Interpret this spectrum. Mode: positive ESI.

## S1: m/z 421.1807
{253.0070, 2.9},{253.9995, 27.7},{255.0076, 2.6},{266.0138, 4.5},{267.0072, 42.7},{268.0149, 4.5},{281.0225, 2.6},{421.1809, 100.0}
No formula scored well. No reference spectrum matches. tR 5.1 min.

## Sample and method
Source: Pseudomonas
Acquired on: Q Exactive
Run details: fraction: 21; method: collision energy 40
Study: Fractions Pseudomonas
